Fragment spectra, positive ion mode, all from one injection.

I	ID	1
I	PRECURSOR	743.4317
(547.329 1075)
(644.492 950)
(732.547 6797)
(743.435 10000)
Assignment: Tentative composition C37H68KO12+. This ion alone may not settle the call. Eluted at 1.4 min.

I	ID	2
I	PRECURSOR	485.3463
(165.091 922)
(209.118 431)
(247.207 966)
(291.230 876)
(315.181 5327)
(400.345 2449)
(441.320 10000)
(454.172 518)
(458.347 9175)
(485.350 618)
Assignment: Tentative composition C27H49O7+. This ion alone may not settle the call. Eluted at 1.4 min.
Peaks:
- 485.350: C27H49O7+ precursor
- 441.320: C25H45O6+
- 315.181: C16H27O6+
- 247.207: C17H27O+
- 209.118: C12H17O3+
- 165.091: C10H13O2+

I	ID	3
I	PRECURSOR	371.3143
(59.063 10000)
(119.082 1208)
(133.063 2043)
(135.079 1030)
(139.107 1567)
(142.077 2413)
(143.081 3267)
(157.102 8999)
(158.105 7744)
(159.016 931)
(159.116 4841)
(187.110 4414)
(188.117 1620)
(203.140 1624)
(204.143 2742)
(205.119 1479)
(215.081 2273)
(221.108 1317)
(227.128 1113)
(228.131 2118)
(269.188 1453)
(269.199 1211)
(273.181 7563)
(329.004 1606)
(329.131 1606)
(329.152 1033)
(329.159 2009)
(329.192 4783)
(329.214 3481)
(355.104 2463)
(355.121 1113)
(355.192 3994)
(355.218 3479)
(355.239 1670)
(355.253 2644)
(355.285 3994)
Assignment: Tentative composition C22H43O4+. The call may need more than this one scan. Some main peaks are unassigned, so the spectrum may be mixed. Eluted at 1.5 min.

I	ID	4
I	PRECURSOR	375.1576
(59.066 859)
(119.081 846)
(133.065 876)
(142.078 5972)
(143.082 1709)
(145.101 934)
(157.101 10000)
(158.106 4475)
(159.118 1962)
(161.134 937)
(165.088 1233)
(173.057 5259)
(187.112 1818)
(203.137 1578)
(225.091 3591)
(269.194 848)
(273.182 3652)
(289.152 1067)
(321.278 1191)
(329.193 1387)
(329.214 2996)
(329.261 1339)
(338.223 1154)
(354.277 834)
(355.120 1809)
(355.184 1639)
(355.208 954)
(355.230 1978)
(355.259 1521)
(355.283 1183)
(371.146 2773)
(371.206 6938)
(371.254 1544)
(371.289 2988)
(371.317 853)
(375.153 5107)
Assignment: Fragments with one fitting formula: 161.134 C12H17+, 159.118 C12H15+, 157.101 C12H13+, 119.081 C4H11N2O2+. Eluted at 1.5 min.

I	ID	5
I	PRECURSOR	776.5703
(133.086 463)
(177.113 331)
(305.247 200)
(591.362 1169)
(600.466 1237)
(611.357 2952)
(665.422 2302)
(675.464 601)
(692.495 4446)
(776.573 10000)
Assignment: Tentative composition C38H82NO14+. The call may need more than this one scan. Eluted at 1.5 min.

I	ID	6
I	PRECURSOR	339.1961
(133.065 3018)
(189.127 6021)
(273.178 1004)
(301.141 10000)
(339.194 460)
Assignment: Tentative composition C22H27O3+. A better scan would help confirm this. Some main peaks are unassigned, so the spectrum may be mixed. Eluted at 1.5 min.

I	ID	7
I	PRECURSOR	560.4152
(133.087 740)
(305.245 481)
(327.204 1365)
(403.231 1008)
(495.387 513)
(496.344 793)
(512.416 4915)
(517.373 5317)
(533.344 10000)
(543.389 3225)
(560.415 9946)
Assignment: Neutral losses: NH3 to 543.389, CH4S to 512.416. Fragments with one fitting formula: 133.087 C6H13O3+. Eluted at 1.6 min.

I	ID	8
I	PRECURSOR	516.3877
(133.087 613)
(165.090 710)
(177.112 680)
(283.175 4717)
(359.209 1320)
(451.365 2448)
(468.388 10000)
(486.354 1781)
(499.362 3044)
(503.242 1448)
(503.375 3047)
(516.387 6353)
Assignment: Neutral losses: NH3 to 499.362, CH4S to 468.388. Fragments with one fitting formula: 133.087 C6H13O3+. Eluted at 1.6 min.

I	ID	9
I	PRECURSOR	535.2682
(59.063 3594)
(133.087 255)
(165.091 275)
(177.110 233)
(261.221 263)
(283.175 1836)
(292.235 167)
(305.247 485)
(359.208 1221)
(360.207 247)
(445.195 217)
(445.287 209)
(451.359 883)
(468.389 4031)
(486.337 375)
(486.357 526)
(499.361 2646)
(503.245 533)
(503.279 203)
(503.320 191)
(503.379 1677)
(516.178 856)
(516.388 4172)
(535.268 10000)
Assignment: Neutral losses: CH4O to 503.245. Fragments with one fitting formula: 133.087 C6H13O3+. Eluted at 1.6 min.

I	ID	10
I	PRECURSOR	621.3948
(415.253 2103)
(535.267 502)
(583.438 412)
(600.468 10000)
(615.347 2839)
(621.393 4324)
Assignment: Tentative composition C30H62KO10+. This ion alone may not settle the call. Some main peaks are unassigned, so the spectrum may be mixed. Eluted at 1.6 min.

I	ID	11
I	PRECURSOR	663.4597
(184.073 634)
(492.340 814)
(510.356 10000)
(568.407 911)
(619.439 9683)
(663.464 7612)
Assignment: Tentative composition C33H68NaO11+. This ion alone may not settle the call. Eluted at 1.9 min.

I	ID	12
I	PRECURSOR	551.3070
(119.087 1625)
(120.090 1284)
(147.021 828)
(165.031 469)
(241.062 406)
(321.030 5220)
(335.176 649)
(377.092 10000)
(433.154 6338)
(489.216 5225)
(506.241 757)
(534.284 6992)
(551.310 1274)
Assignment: Neutral losses: NH3 to 534.284. Fragments with one fitting formula: 119.087 C9H11+. Eluted at 2.1 min.

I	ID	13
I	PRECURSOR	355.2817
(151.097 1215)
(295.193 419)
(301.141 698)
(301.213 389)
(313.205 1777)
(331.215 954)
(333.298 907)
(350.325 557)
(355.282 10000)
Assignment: Tentative composition C19H40NaO4+. Eluted at 2.2 min.

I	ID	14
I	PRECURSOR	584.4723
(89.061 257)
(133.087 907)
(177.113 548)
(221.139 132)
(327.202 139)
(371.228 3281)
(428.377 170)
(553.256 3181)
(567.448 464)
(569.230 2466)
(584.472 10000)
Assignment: [M+NH4]+ of C30H62O9; a weak lead is CCCCCCCCCCCCCCOCCOCCOCCOCCOCCOCCOCCOCCO or something close to it. Eluted at 2.2 min.

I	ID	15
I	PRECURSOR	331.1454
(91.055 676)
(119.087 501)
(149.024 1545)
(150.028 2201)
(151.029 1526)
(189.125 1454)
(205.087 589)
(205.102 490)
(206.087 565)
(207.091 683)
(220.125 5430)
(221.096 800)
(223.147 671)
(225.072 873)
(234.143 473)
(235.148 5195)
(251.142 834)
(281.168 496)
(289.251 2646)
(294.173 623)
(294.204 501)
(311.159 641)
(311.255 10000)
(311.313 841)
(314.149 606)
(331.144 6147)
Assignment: Fragments with one fitting formula: 119.087 C9H11+, 91.055 C7H7+. Eluted at 2.4 min.

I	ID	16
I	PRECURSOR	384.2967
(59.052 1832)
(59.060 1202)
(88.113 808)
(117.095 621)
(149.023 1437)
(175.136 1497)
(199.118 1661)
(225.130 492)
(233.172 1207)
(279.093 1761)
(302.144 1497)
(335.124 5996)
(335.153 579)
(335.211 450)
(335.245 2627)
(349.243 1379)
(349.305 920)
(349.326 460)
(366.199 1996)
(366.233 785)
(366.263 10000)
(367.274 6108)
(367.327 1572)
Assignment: Neutral losses: NH3 to 367.274. Fragments with one fitting formula: 59.060 C2H7N2+. Eluted at 2.4 min.

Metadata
Organism or sample type: Mus musculus
Material: retinal tissue
Sex: male
Time: 1 year old
Method: QTOF positive mode
Data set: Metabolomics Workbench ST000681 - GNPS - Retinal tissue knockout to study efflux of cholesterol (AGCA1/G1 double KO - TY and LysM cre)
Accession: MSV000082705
